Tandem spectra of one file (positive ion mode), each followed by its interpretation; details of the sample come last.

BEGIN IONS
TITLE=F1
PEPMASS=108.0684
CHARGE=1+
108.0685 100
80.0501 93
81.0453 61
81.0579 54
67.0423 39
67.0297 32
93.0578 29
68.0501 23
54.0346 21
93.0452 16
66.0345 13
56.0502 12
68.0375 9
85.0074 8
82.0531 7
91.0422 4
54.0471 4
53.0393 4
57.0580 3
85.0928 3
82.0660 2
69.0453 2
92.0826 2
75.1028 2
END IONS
Neutral losses: HCN to 81.0579. By mass alone: 93.0452 C5H5N2+, 81.0453 C4H5N2+, 80.0501 C5H6N+, 68.0501 C4H6N+, 67.0297 C3H3N2+, 66.0345 C4H4N+, 56.0502 C3H6N+, 54.0346 C3H4N+. Elutes at 16.8 min.

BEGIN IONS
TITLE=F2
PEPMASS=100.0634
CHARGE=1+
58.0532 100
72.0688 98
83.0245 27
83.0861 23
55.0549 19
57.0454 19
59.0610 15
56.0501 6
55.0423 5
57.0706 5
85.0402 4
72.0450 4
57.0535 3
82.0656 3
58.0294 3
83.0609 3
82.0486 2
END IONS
Neutral losses: CO to 72.0688, C2H2O to 58.0532. By mass alone: 59.0610 C2H7N2+, 57.0454 C2H5N2+, 56.0501 C3H6N+, 55.0549 C4H7+. Elutes at 16.8 min.

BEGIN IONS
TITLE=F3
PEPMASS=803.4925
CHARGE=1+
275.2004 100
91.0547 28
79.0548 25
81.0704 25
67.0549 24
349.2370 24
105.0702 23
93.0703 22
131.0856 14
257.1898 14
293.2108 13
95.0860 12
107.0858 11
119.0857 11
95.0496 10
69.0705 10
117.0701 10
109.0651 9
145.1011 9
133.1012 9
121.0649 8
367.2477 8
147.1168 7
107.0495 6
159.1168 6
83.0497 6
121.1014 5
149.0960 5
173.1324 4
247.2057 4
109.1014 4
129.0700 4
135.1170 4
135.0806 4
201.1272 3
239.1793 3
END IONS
Best ion formula, uncertain: C45H71O12+. Another ion of the same compound would help confirm this. Estimated probability 0.68. Elutes at 16.8 min.

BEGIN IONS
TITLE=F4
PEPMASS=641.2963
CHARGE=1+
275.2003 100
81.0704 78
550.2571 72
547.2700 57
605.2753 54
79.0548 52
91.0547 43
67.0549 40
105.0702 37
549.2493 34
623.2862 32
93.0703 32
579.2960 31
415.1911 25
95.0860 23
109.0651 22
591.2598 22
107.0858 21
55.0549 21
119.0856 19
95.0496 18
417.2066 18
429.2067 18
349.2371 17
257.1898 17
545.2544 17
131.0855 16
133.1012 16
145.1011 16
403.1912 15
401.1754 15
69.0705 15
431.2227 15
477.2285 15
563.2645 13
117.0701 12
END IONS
C36H41N4O7+; most likely C36H40N4O7 as [M+H]+. No structure assigned. Likely class: Tetrapyrroles and derivatives. This scan alone may not settle the call. Estimated probability 0.86. Elutes at 16.9 min.

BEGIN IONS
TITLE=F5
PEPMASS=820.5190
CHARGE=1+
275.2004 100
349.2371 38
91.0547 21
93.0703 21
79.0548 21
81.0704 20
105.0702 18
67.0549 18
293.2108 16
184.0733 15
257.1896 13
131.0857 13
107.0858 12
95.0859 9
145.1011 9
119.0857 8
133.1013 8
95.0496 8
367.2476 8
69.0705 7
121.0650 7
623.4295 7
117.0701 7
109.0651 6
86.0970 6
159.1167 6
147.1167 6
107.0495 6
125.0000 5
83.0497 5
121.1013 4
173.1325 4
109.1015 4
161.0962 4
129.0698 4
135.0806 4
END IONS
Tentatively arabidopside B, CCC=CCC1C(=O)C=CC1CCCCCCCC(=O)OCC(COC1OC(CO)C(O)C(O)C1O)OC(=O)CCCCCCCC1C=CC(=O)C1CC=CCC or a related isomer (C45H70O12, [M+NH4]+). Estimated probability 0.52. Elutes at 16.8 min.
Ranked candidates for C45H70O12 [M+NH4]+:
arabidopside B, CCC=CCC1C(=O)C=CC1CCCCCCCC(=O)OCC(COC1OC(CO)C(O)C(O)C1O)OC(=O)CCCCCCCC1C=CC(=O)C1CC=CCC: 0.30
none of these: 0.70

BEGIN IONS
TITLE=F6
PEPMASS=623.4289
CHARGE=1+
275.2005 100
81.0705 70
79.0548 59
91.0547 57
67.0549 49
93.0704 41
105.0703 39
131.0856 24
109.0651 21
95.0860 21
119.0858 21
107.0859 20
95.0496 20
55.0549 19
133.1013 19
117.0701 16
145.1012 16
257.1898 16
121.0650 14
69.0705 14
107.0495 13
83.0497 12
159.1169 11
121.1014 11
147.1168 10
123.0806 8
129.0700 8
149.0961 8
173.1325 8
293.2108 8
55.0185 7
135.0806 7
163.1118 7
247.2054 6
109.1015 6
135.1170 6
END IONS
Best ion formula, uncertain: C39H59O6+. Another ion of the same compound would help confirm this. Estimated probability 0.69. Elutes at 16.8 min.

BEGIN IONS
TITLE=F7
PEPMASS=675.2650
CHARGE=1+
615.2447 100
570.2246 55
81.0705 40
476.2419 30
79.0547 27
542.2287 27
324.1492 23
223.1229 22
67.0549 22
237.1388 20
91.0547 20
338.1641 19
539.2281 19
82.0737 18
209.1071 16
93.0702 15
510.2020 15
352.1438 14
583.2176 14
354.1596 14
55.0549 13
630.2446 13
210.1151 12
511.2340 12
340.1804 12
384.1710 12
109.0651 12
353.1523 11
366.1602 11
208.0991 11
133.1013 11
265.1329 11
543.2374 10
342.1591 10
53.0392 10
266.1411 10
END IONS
Neutral losses: CH3NO to 630.2446. By mass alone: 133.1013 C10H13+, 109.0651 C7H9O+, 93.0702 C7H9+, 91.0547 C7H7+, 81.0705 C6H9+, 79.0547 C6H7+, 67.0549 C5H7+, 55.0549 C4H7+. Elutes at 16.8 min.

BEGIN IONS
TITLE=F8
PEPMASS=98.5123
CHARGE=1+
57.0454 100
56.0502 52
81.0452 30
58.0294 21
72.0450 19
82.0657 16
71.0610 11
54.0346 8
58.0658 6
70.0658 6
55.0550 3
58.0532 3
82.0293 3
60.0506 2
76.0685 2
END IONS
Unknown. Elutes at 16.8 min.

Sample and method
Organism or sample type: Arabidopsis thaliana
MS platform: Q Exactive
Sample metadata: time: 1 h after wounding; genotype: sulfotransferase 2a mutant; method: C18 reverse phase, positive ESI, Q Exactive; setting: far-red enriched light; treatment: wounding; extract: methanol-water (1:1); material: leaves
Dataset: Athaliana WT mutant 0-6h positive mode
Accession: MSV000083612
